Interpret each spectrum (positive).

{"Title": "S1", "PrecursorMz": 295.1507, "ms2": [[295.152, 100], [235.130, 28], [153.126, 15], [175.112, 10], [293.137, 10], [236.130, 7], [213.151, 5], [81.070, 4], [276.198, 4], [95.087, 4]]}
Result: Precursor loses C2H4O2 to 235.130. Best ion formula, uncertain: C14H24NaO5+. (p = 0.59). Retention time: 3.2 min.
Ranked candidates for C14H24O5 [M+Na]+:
  CC(=O)OC1CC(C(C)(C)O)C(OC(C)=O)CC1C (20%)
  not listed (80%)

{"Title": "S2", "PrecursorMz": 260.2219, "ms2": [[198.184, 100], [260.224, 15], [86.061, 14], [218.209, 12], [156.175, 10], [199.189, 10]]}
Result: Best ion formula, uncertain: C14H30NO3+. A better scan would help confirm this. (p = 0.83). Retention time: 3.4 min.
Ranked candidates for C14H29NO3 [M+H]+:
  N-[2-(2-hydroxyethoxy)ethyl]decanamide, CCCCCCCCCC(=O)NCCOCCO (33%)
  not listed (67%)

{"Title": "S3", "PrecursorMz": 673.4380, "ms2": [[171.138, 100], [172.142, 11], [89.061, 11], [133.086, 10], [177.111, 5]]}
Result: [M+H]+ of C32H64O14; best candidate, uncertain: CCCCCCCC(=O)OCCOCCOCCOCCOCCOCCOCCOCCOCCOCCOCCOCCO. (p = 0.69). Retention time: 3.7 min.
Ranked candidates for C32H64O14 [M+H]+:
  CCCCCCCC(=O)OCCOCCOCCOCCOCCOCCOCCOCCOCCOCCOCCOCCO (69%)
  CCCCC(CC)C(=O)OCCOCCOCCOCCOCCOCCOCCOCCOCCOCCOCCOCCO (8%)
  not listed (23%)

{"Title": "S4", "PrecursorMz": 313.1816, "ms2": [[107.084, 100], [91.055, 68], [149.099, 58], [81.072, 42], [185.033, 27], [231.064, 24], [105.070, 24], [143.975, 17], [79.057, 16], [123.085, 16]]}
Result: Composition C20H25O3+; not identified further. A better scan would help confirm this. Much of the strong signal is not assigned to this ion. Retention time: 3.8 min.

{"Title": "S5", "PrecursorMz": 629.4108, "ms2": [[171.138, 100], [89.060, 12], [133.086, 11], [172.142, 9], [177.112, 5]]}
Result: [M+H]+ of C30H60O13; best candidate, uncertain: CCCCCCCC(=O)OCCOCCOCCOCCOCCOCCOCCOCCOCCOCCOCCO. (p = 0.68). Retention time: 3.7 min.
Ranked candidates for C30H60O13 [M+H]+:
  CCCCCCCC(=O)OCCOCCOCCOCCOCCOCCOCCOCCOCCOCCOCCO (68%)
  CCCCC(CC)C(=O)OCCOCCOCCOCCOCCOCCOCCOCCOCCOCCOCCO (7%)
  not listed (25%)

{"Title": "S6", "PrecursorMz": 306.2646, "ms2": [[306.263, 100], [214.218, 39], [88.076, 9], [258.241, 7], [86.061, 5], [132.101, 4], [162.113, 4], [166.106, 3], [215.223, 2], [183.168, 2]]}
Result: Likely formula C16H35NO4 ([M+H]+, ion C16H36NO4+). A better scan would help confirm this. (p = 0.70). Retention time: 3.5 min.

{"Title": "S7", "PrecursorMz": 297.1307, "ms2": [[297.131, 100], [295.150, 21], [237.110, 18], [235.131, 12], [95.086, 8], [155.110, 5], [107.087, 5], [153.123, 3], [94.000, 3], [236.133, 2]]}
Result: Precursor loses C2H4O2 to 237.110. Best ion formula, uncertain: C13H22NaO6+. Retention time: 3.2 min.

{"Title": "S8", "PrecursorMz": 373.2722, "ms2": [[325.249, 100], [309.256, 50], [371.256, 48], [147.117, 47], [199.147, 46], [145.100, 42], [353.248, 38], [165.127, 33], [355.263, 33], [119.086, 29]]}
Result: Precursor loses H2O to 355.263, CH2O2 + H2O to 309.256. Best ion formula, uncertain: C24H37O3+. Retention time: 3.8 min.

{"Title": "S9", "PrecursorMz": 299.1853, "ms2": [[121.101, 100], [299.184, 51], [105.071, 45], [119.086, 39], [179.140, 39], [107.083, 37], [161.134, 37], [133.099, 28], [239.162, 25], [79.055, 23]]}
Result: [M+H]+ of C16H26O5; best candidate, uncertain: Artemether, COC1OC2OC3(C)CCC4C(C)CCC(C1C)C24OO3. Retention time: 3.4 min.

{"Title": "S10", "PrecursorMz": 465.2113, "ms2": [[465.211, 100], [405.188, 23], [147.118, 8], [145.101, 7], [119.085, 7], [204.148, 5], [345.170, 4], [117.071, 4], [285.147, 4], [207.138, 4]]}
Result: Precursor loses C6H12O6 to 285.147. Best ion formula, uncertain: C22H34NaO9+. A better scan would help confirm this. (p = 0.80). Retention time: 3.5 min.

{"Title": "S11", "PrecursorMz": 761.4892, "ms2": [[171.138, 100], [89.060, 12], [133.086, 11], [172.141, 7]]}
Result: [M+H]+ of C36H72O16; best candidate, uncertain: CCCCCCCC(=O)OCCOCCOCCOCCOCCOCCOCCOCCOCCOCCOCCOCCOCCOCCO. (p = 0.70). Retention time: 3.7 min.
Ranked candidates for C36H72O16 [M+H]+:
  CCCCCCCC(=O)OCCOCCOCCOCCOCCOCCOCCOCCOCCOCCOCCOCCOCCOCCO (70%)
  CCCCC(CC)C(=O)OCCOCCOCCOCCOCCOCCOCCOCCOCCOCCOCCOCCOCCOCCO (6%)
  not listed (24%)

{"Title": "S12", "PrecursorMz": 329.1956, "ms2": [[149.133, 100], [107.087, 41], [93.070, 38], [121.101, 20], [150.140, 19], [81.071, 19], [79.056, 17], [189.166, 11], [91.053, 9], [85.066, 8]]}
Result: Precursor loses C6H12O6 to 149.133. Peaks explained: 149.133 C11H17+, 93.070 C7H9+. Likely formula C17H28O6 ([M+H]+, ion C17H29O6+). (p = 0.86). Retention time: 3.7 min.

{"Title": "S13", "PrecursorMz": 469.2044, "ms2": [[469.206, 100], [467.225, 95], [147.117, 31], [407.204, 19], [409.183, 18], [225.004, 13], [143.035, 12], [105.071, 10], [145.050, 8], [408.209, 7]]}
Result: Precursor loses C2H4O2 to 409.183. Best ion formula, uncertain: C21H34NaO10+. Another ion of the same compound would help confirm this. (p = 0.56). Retention time: 3.5 min.

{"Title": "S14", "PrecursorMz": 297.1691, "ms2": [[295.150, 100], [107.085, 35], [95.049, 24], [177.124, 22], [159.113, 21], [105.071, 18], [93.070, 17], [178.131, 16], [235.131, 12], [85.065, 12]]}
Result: Assigned ions: 107.085 C8H11+, 95.049 C6H7O+. Likely formula C16H24O5 ([M+H]+, ion C16H25O5+). Much of the strong signal is not assigned to this ion. Retention time: 3.3 min.

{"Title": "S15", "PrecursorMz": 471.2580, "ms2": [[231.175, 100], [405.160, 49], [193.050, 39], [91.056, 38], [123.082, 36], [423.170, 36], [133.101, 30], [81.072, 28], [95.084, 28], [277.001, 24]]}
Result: Fragment formulas: 231.175 C16H23O+, 193.050 C10H9O4+, 133.101 C10H13+. Best ion formula, uncertain: C24H39O9+. Much of the strong signal is not assigned to this ion. Retention time: 3.8 min.

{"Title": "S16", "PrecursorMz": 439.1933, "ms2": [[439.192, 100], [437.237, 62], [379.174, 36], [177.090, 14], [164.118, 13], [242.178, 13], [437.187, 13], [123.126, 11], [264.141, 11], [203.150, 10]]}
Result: Precursor loses C2H4O2 to 379.174. Best ion formula, uncertain: C20H32NaO9+. A better scan would help confirm this. Retention time: 3.4 min.

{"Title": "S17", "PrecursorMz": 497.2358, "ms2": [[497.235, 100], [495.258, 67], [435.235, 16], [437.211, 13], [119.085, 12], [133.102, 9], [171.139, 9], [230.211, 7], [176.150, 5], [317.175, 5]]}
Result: Best ion formula, uncertain: C23H38NaO10+. Retention time: 3.9 min.

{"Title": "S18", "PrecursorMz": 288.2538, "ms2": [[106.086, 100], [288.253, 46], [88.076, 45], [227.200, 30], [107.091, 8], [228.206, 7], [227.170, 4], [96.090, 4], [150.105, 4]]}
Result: Likely formula C16H33NO3 ([M+H]+, ion C16H34NO3+). A better scan would help confirm this. (p = 0.92). Retention time: 4.0 min.

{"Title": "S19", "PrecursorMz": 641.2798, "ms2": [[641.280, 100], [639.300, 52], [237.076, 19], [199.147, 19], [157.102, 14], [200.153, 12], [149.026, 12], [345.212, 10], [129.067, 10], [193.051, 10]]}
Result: Low-mass fragments fit 157.102 C12H13+. Formula: undetermined. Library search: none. Retention time: 3.8 min.

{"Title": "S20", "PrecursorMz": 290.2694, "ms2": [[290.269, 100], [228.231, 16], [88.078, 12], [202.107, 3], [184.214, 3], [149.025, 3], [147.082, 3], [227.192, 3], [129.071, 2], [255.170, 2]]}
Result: Composition C16H36NO3+; not identified further. A better scan would help confirm this. Retention time: 3.4 min.

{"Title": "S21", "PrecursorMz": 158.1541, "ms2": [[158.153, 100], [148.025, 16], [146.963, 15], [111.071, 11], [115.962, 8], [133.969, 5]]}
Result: Best ion formula, uncertain: C9H20NO+. Retention time: 3.5 min.

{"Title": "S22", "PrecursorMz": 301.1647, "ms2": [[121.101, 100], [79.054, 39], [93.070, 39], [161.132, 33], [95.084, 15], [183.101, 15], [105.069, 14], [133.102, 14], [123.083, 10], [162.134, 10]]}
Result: Precursor loses C6H12O6 to 121.101. Assigned ions: 121.101 C9H13+, 93.070 C7H9+, 79.054 C6H7+. Likely formula C15H24O6 ([M+H]+, ion C15H25O6+). (p = 0.85). Retention time: 3.4 min.

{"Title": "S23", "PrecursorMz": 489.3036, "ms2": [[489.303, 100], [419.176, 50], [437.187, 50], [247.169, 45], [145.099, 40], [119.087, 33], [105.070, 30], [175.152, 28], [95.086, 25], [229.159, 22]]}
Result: Low-mass fragments fit 105.070 C8H9+, 95.086 C7H11+. Formula: undetermined. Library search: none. Retention time: 3.9 min.

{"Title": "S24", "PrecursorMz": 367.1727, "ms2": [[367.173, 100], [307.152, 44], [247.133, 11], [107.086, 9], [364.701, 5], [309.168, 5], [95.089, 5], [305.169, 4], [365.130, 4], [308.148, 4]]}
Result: Precursor loses C2H4O2 to 307.152. Best ion formula, uncertain: C17H28NaO7+. (p = 0.83). Retention time: 3.2 min.

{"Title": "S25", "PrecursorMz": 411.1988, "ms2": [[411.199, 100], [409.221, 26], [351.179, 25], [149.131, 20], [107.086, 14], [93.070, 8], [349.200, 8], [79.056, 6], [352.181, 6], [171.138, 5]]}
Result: Precursor loses C2H4O2 to 351.179. Main product ions: 349.200 C18H30NaO5+, 107.086 C8H11+, 93.070 C7H9+. Likely formula C19H32O8 ([M+Na]+, ion C19H32NaO8+). (p = 0.95). Retention time: 3.8 min.

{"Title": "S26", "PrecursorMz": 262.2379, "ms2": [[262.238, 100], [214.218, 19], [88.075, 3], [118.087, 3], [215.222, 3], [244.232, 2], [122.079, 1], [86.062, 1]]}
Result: Best ion formula, uncertain: C14H32NO3+. A better scan would help confirm this. (p = 0.84). Retention time: 3.5 min.

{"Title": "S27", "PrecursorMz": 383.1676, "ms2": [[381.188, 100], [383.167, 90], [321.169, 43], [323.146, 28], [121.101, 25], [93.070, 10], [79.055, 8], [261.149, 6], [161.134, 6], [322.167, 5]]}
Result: Precursor loses C2H4O2 to 323.146. Fragments: 323.146 C15H24NaO6+, 321.169 C16H26NaO5+. Likely formula C17H28O8 ([M+Na]+, ion C17H28NaO8+). Class: Carboxylic acids and derivatives. (p = 0.98). Retention time: 3.4 min.
Ranked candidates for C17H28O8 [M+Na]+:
  4,6,8-triacetyloxynonan-2-yl acetate, CC(=O)OC(C)CC(CC(CC(C)OC(C)=O)OC(C)=O)OC(C)=O (25%)
  [5-acetyloxy-3,3-bis(2-acetyloxyethyl)pentyl] acetate, CC(=O)OCCC(CCOC(C)=O)(CCOC(C)=O)CCOC(C)=O (23%)
  [(2R,3R,4R,5S)-3,4,5-triacetyloxynonan-2-yl] acetate, CCCCC(OC(C)=O)C(OC(C)=O)C(OC(C)=O)C(C)OC(C)=O (8%)
  not listed (44%)

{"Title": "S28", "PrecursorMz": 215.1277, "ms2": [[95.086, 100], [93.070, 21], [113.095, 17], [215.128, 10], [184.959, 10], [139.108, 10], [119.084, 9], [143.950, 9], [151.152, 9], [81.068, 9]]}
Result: Best ion formula, uncertain: C11H19O4+. (p = 0.79). Retention time: 3.2 min.
Ranked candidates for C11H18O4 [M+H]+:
  [2-(1-acetyloxyethyl)cyclopentyl] acetate, CC(=O)OC(C)C1CCCC1OC(C)=O (11%)
  [(1S,2R)-2-acetyloxy-2-methylcyclohexyl] acetate, CC(=O)OC1CCCCC1(C)OC(C)=O (4%)
  (2-acetyloxy-4-methylcyclohexyl) acetate, CC(=O)OC1CCC(C)CC1OC(C)=O (4%)
  not listed (81%)

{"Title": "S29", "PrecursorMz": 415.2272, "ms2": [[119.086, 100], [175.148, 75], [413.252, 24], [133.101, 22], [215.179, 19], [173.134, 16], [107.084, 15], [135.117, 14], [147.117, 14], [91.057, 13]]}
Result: Low-mass fragments fit 135.117 C10H15+, 133.101 C10H13+, 119.086 C9H11+. Formula: undetermined. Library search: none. Retention time: 3.9 min.

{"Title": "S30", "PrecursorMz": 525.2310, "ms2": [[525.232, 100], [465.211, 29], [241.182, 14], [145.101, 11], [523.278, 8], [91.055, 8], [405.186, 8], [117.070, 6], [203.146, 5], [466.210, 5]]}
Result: Precursor loses C2H4O2 to 465.211. Best ion formula, uncertain: C24H38NaO11+. (p = 0.59). Retention time: 3.5 min.

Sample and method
Species: Homo sapiens
Instrument: maXis
Extract: 90% ethanol
Material: feces (swab extract)
Data set: AMG 500 09202016
